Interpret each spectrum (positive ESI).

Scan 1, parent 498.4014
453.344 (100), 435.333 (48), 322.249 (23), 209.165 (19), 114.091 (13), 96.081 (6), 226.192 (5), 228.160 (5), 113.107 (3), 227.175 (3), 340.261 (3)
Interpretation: Losses from the precursor: C2H7N to 453.344. Small ions: 114.091 C6H12NO+, 96.081 C6H10N+. No confident formula. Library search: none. Eluted at 4.4 min.

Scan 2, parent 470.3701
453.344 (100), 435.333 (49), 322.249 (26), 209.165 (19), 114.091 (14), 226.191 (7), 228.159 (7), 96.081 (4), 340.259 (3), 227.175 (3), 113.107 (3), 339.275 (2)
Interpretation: [M+NH4]+ of C24H44N4O4; best candidate, uncertain: O=C1CCCCCNC(=O)CCCCCNC(=O)CCCCCNC(=O)CCCCCN1. Likely class: Lactams. (p = 0.63). Eluted at 4.5 min.
Annotated peaks: 96.081 C6H10N+; 114.091 C6H12NO+; 209.165 C12H21N2O+; 226.191 C12H24N3O+; 228.159 C12H22NO3+; 322.249 C18H32N3O2+ (C6H16N2O2 lost); 435.333 C24H43N4O3+ (H2O + NH3 lost); 453.344 C24H45N4O4+ (NH3 lost)
Candidates for C24H44N4O4 [M+NH4]+, with the chance of each: O=C1CCCCCNC(=O)CCCCCNC(=O)CCCCCNC(=O)CCCCCN1 0.63; none of these 0.37

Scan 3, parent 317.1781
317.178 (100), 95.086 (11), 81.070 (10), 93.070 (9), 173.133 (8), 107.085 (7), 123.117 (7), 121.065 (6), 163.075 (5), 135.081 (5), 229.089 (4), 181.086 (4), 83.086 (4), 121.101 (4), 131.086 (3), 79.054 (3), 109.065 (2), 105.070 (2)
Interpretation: Formula candidates: C16H29O4S+ (score 0.69, explains 100%). Top candidate: [M+H]+ of C16H28O4S. Under C16H29O4S+: fragments: 229.089 C11H17O3S+, 181.086 C10H13O3+, 173.133 C13H17+, 163.075 C10H11O2+, 135.081 C9H11O+, 131.086 C10H11+, 123.117 C9H15+, 121.101 C9H13+, 121.065 C8H9O+, 109.065 C7H9O+, 107.085 C8H11+, 105.070 C8H9+, 95.086 C7H11+, 93.070 C7H9+, 83.086 C6H11+, 81.070 C6H9+, 79.054 C6H7+. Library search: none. Eluted at 4.5 min.

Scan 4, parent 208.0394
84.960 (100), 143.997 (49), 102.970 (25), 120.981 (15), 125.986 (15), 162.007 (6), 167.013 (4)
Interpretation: Likely calcium adduct ion: CaC7H10N3O2+. (p = 0.80). Eluted at 4.5 min.

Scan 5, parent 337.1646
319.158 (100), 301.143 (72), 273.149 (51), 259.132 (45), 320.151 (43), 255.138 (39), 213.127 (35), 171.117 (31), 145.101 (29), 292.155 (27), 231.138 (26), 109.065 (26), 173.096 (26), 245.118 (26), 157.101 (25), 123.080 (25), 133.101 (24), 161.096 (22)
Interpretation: Losses from the precursor: 2 H2O to 301.143, CH2O2 + H2O to 273.149, C6H12O6 to 157.101. Small ions: 171.117 C13H15+, 157.101 C12H13+, 145.101 C11H13+, 133.101 C10H13+, 123.080 C8H11O+, 109.065 C7H9O+. No confident formula. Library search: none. Eluted at 4.5 min.

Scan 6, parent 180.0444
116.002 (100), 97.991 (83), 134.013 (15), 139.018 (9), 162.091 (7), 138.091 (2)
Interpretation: Likely calcium adduct ion: CaC6H10N3O+. (p = 0.90). Eluted at 4.6 min.

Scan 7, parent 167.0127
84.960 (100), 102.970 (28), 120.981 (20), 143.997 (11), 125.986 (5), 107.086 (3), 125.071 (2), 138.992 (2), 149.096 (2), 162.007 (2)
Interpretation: Likely inorganic or metal-containing ion. (p = 0.80). Eluted at 4.6 min.

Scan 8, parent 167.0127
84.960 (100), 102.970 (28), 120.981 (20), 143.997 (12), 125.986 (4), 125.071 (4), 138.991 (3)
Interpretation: Likely inorganic or metal-containing ion. (p = 0.80). Eluted at 4.7 min.

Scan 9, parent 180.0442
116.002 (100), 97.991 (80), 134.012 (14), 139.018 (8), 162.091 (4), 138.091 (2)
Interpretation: Likely calcium adduct ion: CaC6H10N3O+. (p = 0.90). Eluted at 4.8 min.

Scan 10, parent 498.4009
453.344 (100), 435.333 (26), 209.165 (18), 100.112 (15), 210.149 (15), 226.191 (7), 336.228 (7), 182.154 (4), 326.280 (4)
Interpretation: Losses from the precursor: C2H7N to 453.344. Small ions: 100.112 C6H14N+. No confident formula. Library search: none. Eluted at 4.8 min.

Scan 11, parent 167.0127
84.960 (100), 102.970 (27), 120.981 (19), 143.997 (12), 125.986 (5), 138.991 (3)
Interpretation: Likely inorganic or metal-containing ion. (p = 0.80). Eluted at 4.8 min.

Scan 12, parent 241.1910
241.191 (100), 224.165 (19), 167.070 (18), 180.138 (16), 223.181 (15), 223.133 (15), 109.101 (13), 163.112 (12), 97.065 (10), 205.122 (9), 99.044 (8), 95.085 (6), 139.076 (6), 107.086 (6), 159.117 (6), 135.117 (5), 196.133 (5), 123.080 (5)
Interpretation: Best ion formula, uncertain: C13H25N2O2+. (p = 0.77). Eluted at 4.8 min.
Annotated peaks: 95.085 C7H11+ (C6H14N2O2 lost); 97.065 C6H9O+ (C7H16N2O lost); 99.044 C5H7O2+ (C8H18N2 lost); 107.086 C8H11+ (C5H14N2O2 lost); 109.101 C8H13+ (C5H12N2O2 lost); 123.080 C8H11O+ (C5H14N2O lost); 135.117 C10H15+ (C3H10N2O2 lost); 139.076 C8H11O2+ (C5H14N2 lost); 159.117 C12H15+ (CH10N2O2 lost); 163.112 C11H15O+ (C2H10N2O lost); 180.138 C11H18NO+ (C2H7NO lost); 196.133 C11H18NO2+ (C2H7N lost); 223.181 C13H23N2O+ (H2O lost); 224.165 C13H22NO2+ (NH3 lost); 241.191 C13H25N2O2+ precursor

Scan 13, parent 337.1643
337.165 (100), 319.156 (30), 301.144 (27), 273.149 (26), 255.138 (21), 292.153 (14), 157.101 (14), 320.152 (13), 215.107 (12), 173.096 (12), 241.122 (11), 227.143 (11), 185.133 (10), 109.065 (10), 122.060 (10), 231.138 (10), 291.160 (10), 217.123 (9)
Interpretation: C18H25O6+; most likely C18H24O6 as [M+H]+. No structure assigned. (p = 0.90). Eluted at 4.9 min.
Annotated peaks: 109.065 C7H9O+; 157.101 C12H13+ (C6H12O6 lost); 173.096 C12H13O+ (C6H12O5 lost); 185.133 C14H17+ (C4H8O6 lost); 215.107 C14H15O2+ (C4H10O4 lost); 217.123 C14H17O2+ (C4H8O4 lost); 227.143 C16H19O+ (C2H6O5 lost); 231.138 C15H19O2+ (C3H6O4 lost); 241.122 C16H17O2+ (C2H8O4 lost); 255.138 C17H19O2+ (CH6O4 lost); 273.149 C17H21O3+ (CH2O2 + H2O lost); 291.160 C17H23O4+ (CH2O2 lost); 301.144 C18H21O4+ (2 H2O lost); 337.165 C18H25O6+ precursor

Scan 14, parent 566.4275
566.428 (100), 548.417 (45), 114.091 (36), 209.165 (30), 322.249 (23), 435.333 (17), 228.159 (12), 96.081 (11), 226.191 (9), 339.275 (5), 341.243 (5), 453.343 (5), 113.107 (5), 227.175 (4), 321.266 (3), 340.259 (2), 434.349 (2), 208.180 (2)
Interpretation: [M+H]+ of C30H55N5O5; best candidate, uncertain: O=C1CCCCCNC(=O)CCCCCNC(=O)CCCCCNC(=O)CCCCCNC(=O)CCCCCN1. (p = 0.58). Eluted at 4.9 min.
Annotated peaks: 96.081 C6H10N+; 113.107 C6H13N2+; 114.091 C6H12NO+; 209.165 C12H21N2O+; 226.191 C12H24N3O+; 227.175 C12H23N2O2+; 228.159 C12H22NO3+; 322.249 C18H32N3O2+; 339.275 C18H35N4O2+; 340.259 C18H34N3O3+; 341.243 C18H33N2O4+; 435.333 C24H43N4O3+ (C6H13NO2 lost); 453.343 C24H45N4O4+ (C6H11NO lost); 548.417 C30H54N5O4+ (H2O lost); 566.428 C30H56N5O5+ precursor
Candidates for C30H55N5O5 [M+H]+, with the chance of each: O=C1CCCCCNC(=O)CCCCCNC(=O)CCCCCNC(=O)CCCCCNC(=O)CCCCCN1 0.58; none of these 0.42

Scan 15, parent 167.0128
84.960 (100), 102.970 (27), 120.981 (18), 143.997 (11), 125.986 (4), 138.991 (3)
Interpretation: Likely inorganic or metal-containing ion. (p = 0.80). Eluted at 4.9 min.

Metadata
Source given for the study: environmental samples
MS platform: Q Exactive
Sample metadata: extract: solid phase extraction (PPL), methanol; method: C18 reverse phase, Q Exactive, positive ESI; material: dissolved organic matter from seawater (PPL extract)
Title: Lab ETNP 2017 and 2018
